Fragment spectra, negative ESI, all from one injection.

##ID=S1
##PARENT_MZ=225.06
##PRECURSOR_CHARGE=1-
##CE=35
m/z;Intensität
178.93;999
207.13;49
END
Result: Best ion formula, uncertain: C7H13O8-. Retention 23.7 min.

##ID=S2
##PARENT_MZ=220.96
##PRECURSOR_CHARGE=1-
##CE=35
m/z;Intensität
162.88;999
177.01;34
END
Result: Best ion formula, uncertain: C8H5Cl2O3-. What was isolated is the M+2 isotope of that ion. Retention 23.8 min.

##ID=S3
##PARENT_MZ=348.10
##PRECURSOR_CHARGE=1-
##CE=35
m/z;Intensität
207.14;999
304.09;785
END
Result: Best ion formula, uncertain: C16H18N3O4S-. A better scan would help confirm this. Retention 23.7 min.

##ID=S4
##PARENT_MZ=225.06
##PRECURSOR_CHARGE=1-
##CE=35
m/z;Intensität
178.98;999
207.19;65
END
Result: Best ion formula, uncertain: C7H13O8-. A better scan would help confirm this. Retention 23.8 min.

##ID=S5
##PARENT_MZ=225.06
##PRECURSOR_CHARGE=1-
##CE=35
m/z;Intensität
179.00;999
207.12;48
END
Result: Best ion formula, uncertain: C7H13O8-. Retention 23.8 min.

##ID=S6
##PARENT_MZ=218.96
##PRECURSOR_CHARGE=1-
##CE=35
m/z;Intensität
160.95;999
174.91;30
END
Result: Best ion formula, uncertain: C8H5Cl2O3-. Retention 23.8 min.

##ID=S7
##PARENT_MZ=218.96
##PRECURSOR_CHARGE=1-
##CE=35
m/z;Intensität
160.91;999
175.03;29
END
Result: Best ion formula, uncertain: C8H5Cl2O3-. A better scan would help confirm this. Retention 23.8 min.

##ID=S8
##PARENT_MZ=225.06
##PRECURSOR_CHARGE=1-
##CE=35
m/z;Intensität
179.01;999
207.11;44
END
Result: Best ion formula, uncertain: C7H13O8-. A better scan would help confirm this. Retention 23.8 min.

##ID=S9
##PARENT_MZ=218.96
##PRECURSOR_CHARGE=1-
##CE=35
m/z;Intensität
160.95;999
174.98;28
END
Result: Best ion formula, uncertain: C8H5Cl2O3-. A better scan would help confirm this. Retention 23.9 min.

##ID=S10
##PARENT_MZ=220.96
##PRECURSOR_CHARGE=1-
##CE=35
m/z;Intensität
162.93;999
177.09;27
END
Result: The ion is C8H5Cl2O3-. What was isolated is the M+2 isotope of that ion. Retention 23.8 min.

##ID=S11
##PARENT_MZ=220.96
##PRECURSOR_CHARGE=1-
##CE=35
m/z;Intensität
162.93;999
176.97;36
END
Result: The ion is C8H5Cl2O3-. What was isolated is the M+2 isotope of that ion. Retention 23.9 min.

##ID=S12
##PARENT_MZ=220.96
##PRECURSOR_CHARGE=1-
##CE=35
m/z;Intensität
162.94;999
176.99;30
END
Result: Best ion formula, uncertain: C8H5Cl2O3-. What was isolated is the M+2 isotope of that ion. Retention 23.8 min.

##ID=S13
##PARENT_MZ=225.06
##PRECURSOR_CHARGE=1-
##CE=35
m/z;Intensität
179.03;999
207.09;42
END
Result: Best ion formula, uncertain: C7H13O8-. A better scan would help confirm this. Retention 23.9 min.

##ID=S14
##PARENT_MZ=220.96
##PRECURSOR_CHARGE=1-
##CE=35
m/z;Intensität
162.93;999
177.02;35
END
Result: The ion is C8H5Cl2O3-. What was isolated is the M+2 isotope of that ion. Retention 23.8 min.

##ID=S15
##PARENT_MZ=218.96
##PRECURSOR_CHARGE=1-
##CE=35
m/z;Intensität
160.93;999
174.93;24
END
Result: The ion is C8H5Cl2O3-. A better scan would help confirm this. Retention 23.8 min.

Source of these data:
Listed for the study as a whole: Jatropha curcas, blank sample
MS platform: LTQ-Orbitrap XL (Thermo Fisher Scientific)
Sample metadata: isolate: KDRI2022_SE15_JC0004; tissue: fruit; organism: Jatropha curcas
Title: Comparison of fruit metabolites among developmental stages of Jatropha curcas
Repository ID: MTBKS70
